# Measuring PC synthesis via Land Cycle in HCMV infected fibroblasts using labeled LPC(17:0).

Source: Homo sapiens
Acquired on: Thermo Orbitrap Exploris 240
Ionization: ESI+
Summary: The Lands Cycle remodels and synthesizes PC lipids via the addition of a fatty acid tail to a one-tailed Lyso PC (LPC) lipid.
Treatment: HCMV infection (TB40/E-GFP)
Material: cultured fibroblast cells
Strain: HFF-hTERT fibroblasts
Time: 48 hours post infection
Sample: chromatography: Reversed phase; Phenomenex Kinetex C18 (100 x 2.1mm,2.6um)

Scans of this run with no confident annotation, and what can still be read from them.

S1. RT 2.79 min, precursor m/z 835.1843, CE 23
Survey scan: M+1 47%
835.1850: 100 <C42H36NaO17+ precursor>
202.0781: 2 <C16H10+•>
599.1151: 1 <C30H24NaO12+>
258.8361: 1
Interpretation: Likely formula C42H36O17 ([M+Na]+, ion C42H36NaO17+). Another ion of the same compound would help confirm this. Confidence 0.74.

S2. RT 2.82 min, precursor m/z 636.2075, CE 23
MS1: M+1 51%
619.1801: 100 <C33H31O12+>
449.2487: 5
186.1287: 5
168.9981: 4 <C3H5O8+>
198.9847: 4
Interpretation: Best ion formula, uncertain: C33H34NO12+. Confidence 0.51.

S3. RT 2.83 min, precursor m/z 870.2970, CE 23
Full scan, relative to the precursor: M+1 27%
102.1276: 100 <C6H16N+>
202.0772: 44 <C16H10+•>
599.1156: 18
600.1241: 8
233.0576: 7
725.7802: 6
575.9119: 6
104.0718: 6
Interpretation: Best ion formula, uncertain: C46H48NO16+. Another ion of the same compound would help confirm this. Confidence 0.70.

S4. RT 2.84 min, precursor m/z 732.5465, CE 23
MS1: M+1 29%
117.0909: 100 <C6H13O2+>
202.0780: 60 <C16H10+•>
175.1328: 47 <C9H19O3+>
233.1750: 32 <C12H25O4+>
115.0754: 17 <C6H11O2+>
291.2169: 13 <C15H31O5+>
203.0827: 11
464.5592: 9
602.1280: 9
457.8581: 9
Interpretation: [M+NH4]+ of C36H74O13, probably PPG (12), CC(O)COC(C)COC(C)COC(C)COC(C)COC(C)COC(C)COC(C)COC(C)COC(C)COC(C)COC(C)CO. Likely class: Organooxygen compounds. Confidence 0.83.
Ranked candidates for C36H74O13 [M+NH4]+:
- 0.83 PPG (12), CC(O)COC(C)COC(C)COC(C)COC(C)COC(C)COC(C)COC(C)COC(C)COC(C)COC(C)COC(C)CO
- 0.17 not listed

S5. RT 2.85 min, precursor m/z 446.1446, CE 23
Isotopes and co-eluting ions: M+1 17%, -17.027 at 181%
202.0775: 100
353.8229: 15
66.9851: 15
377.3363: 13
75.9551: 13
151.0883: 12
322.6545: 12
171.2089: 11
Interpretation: No formula scored well. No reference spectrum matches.

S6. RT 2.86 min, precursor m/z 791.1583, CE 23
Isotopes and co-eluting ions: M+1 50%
791.1575: 100 <C40H32NaO16+ precursor>
117.0909: 2 <C6H13O2+>
202.0779: 1 <C16H10+•>
175.1329: 1
232.9279: 1
214.9175: 1
Interpretation: Tentatively O=C1OCCOC(=O)c2ccc(cc2)C(=O)OCCOC(=O)c2ccc(cc2)C(=O)OCCOC(=O)c2ccc(cc2)C(=O)OCCOC(=O)c2ccc1cc2 (C40H32O16, [M+Na]+). Another ion of the same compound would help confirm this. Confidence 0.65.

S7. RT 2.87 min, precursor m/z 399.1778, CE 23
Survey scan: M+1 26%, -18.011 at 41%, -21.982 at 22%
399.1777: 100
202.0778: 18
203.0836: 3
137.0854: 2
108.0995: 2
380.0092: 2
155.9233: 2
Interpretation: Tentative formulas, best first: C16H32O9P+ (49% of fragment height). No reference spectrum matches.

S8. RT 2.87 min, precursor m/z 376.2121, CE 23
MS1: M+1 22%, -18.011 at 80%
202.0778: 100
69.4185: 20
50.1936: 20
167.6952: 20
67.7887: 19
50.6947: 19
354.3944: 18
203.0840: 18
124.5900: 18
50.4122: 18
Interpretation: Best ion formula, uncertain: C21H30NO5+. Another ion of the same compound would help confirm this. Some main peaks are unassigned, so the spectrum may be mixed.

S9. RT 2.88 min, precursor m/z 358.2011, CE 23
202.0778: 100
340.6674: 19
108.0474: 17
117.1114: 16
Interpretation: Best ion formula, uncertain: C21H28NO4+. A better scan would help confirm this.

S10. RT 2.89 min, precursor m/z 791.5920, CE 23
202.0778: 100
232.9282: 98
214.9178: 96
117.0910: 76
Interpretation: The ion is C39H84NO14+. The selected precursor is its M+1 isotope peak. The spectrum may be mixed.

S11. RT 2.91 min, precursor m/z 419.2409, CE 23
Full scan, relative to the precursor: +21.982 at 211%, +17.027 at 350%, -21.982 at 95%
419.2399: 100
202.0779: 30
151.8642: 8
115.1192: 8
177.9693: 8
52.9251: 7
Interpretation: Best ion formula, uncertain: C22H36NaO6+. Another ion of the same compound would help confirm this.

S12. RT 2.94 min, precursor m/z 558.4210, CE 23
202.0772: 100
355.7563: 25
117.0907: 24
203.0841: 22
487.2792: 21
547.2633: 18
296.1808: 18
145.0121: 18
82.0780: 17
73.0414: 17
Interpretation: The ion is C27H60NO10+. A better scan would help confirm this.

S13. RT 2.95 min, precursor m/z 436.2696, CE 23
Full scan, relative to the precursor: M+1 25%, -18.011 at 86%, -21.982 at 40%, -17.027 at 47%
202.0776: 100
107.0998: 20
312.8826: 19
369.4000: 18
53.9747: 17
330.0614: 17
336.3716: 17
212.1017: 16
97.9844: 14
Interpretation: Best ion formula, uncertain: C24H38NO6+. Another ion of the same compound would help confirm this. Some main peaks are unassigned, so the spectrum may be mixed.

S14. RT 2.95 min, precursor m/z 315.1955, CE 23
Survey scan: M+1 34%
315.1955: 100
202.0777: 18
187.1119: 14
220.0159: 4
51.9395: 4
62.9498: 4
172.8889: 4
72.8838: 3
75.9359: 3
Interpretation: Best ion formula, uncertain: C20H27O3+. A better scan would help confirm this.

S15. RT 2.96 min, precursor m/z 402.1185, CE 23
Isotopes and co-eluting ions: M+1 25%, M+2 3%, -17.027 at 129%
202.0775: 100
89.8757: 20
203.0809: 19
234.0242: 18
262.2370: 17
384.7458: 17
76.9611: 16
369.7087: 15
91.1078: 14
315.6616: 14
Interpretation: Best ion formula, uncertain: C20H20NO8+. Another ion of the same compound would help confirm this. Some main peaks are unassigned, so the spectrum may be mixed.
